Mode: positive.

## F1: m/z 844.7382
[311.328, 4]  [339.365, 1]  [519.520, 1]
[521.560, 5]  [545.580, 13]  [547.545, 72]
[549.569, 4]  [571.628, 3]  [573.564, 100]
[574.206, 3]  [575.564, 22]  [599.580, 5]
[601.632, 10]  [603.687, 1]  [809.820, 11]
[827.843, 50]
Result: Tentative composition C53H98NO6+. tR 1617 s.

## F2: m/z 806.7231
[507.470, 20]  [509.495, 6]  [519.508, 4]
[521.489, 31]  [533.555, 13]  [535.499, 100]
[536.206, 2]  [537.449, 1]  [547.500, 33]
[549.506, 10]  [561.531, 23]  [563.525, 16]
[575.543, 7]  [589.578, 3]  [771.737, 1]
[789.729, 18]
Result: Composition C50H96NO6+; not identified further. This scan alone may not settle the call. tR 1618 s.

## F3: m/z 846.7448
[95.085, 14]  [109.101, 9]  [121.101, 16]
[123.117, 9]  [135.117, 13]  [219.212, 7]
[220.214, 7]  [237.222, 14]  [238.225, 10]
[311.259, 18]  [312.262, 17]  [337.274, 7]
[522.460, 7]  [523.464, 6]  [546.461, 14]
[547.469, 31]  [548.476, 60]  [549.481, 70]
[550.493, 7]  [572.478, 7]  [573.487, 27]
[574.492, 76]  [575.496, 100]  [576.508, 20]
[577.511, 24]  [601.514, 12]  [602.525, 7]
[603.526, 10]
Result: Tentative composition C53H98NO6+. The selected precursor is its M+2 isotope peak. tR 1620 s.

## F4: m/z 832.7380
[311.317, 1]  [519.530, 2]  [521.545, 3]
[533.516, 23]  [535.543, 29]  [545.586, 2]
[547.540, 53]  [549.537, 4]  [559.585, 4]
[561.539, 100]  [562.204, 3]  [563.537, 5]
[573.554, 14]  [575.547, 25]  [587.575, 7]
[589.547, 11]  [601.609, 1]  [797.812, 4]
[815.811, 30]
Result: Tentative composition C52H98NO6+. This scan alone may not settle the call. Some main peaks are unassigned, so the spectrum may be mixed. tR 1624 s.

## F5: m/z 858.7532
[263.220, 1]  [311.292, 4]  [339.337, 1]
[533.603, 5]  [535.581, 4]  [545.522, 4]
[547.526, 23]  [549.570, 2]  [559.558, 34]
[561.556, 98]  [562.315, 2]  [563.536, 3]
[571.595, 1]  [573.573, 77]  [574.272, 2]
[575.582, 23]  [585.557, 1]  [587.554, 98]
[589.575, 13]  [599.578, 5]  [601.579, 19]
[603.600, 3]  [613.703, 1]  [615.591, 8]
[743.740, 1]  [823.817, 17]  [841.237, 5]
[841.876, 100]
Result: Tentative composition C54H100NO6+. tR 1626 s.

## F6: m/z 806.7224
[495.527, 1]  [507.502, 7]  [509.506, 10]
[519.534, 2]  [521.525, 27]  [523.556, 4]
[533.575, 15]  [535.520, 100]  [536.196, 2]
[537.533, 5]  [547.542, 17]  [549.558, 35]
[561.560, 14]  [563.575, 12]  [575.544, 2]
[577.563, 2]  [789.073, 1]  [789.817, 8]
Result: Composition C50H96NO6+; not identified further. This scan alone may not settle the call. tR 1628 s.

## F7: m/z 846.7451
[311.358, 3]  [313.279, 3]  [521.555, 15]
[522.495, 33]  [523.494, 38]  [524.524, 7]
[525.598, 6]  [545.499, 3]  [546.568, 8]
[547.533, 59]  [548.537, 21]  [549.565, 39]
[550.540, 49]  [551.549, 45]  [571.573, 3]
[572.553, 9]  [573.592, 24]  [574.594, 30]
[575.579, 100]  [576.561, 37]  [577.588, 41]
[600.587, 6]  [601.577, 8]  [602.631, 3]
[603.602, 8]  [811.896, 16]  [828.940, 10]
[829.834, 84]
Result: Tentative composition C53H98NO6+. The selected precursor is its M+2 isotope peak. tR 1629 s.

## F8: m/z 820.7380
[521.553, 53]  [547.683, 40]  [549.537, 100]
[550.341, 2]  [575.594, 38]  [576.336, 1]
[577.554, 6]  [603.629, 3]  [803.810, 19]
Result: Tentative composition C51H98NO6+. tR 1632 s.

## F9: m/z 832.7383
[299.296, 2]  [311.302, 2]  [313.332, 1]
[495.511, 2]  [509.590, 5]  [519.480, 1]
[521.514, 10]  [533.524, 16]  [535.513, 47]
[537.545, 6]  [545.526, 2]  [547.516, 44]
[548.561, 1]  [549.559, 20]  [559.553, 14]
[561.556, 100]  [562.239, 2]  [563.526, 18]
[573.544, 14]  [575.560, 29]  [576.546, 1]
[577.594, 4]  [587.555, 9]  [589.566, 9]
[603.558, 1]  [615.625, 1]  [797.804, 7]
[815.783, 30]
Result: Tentative composition C52H98NO6+. tR 1633 s.

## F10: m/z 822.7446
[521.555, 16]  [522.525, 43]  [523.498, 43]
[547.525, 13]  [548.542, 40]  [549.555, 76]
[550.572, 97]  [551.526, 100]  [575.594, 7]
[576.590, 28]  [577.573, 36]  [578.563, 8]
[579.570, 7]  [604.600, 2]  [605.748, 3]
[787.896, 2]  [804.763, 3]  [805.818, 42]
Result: Tentative composition C51H98NO6+. The selected precursor is its M+2 isotope peak. tR 1634 s.

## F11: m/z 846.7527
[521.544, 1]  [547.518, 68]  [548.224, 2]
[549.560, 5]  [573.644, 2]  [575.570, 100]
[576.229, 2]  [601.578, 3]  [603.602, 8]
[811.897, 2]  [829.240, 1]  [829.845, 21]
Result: Tentative composition C53H100NO6+. This scan alone may not settle the call. Some main peaks are unassigned, so the spectrum may be mixed. tR 1636 s.

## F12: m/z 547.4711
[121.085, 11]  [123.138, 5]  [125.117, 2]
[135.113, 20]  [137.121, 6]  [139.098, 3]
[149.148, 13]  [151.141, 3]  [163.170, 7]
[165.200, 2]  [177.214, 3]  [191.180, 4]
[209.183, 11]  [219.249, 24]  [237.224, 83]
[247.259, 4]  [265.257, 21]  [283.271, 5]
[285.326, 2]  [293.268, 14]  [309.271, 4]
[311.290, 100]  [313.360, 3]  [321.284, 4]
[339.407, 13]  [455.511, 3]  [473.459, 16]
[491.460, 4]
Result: Tentative composition C35H63O4+. Some main peaks are unassigned, so the spectrum may be mixed. tR 1637 s.

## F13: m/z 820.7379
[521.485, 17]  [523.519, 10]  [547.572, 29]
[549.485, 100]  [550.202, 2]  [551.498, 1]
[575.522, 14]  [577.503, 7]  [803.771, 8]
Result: Tentative composition C51H98NO6+. This scan alone may not settle the call. tR 1642 s.

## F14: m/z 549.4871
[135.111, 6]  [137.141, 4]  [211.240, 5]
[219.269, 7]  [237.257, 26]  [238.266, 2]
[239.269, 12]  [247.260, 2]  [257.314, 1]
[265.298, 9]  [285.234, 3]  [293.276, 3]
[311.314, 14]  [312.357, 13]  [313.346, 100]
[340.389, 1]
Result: Ion C35H65O4+, likely [M+H-H2O]+ of C35H66O5; structure open. This scan alone may not settle the call. tR 1644 s.
Peak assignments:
  313.346 = C21H45O+

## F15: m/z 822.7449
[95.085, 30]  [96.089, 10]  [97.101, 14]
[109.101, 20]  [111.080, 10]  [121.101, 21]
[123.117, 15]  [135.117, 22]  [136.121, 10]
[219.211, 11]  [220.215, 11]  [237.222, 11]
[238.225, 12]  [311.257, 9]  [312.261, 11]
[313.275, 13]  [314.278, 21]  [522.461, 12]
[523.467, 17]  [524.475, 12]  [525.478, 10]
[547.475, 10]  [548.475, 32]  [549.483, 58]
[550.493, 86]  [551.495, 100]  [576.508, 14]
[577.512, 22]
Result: Tentative composition C51H98NO6+. The selected precursor is its M+2 isotope peak. tR 1644 s.

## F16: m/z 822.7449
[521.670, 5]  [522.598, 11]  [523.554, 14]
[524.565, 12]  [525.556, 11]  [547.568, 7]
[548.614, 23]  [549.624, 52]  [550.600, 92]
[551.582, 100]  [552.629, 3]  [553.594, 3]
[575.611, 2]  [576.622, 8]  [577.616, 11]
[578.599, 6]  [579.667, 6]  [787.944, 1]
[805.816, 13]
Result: Tentative composition C51H98NO6+. The selected precursor is its M+2 isotope peak. tR 1645 s.

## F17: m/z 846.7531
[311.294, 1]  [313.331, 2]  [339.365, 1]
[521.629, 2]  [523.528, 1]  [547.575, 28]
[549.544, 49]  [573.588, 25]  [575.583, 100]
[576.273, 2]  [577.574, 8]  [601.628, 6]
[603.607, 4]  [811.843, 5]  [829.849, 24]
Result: Tentative composition C53H100NO6+. This scan alone may not settle the call. tR 1646 s.

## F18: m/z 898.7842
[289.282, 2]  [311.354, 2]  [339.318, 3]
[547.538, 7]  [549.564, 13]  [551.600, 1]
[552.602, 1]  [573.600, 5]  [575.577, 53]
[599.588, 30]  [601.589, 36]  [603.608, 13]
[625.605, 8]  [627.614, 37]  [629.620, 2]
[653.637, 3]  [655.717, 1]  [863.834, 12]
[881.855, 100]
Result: Tentative composition C57H104NO6+. tR 1652 s.

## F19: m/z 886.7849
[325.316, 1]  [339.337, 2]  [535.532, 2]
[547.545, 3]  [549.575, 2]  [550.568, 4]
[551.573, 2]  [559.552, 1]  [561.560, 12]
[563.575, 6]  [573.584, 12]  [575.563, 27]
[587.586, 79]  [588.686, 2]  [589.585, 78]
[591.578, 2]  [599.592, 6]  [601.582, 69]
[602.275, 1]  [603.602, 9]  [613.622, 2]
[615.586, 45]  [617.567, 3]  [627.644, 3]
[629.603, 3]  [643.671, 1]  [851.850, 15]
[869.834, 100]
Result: Tentative composition C56H104NO6+. tR 1654 s.

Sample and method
Source: Homo sapiens
Acquired on: LTQ Orbitrap Velos
Study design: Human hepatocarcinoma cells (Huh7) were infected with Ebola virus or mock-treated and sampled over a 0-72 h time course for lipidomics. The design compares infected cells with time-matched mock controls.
Time: 48 h
Material: hepatocarcinoma cell line cells
Extract: chloroform/methanol lipid phase (MPLEx)
Method: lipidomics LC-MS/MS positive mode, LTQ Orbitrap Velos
Treatment: mock infection (no virus)
Dataset: Hepatocarcinoma cell line Lipidome response to Ebola (GNPS)
Tags: omics, lipidomics, Ebola
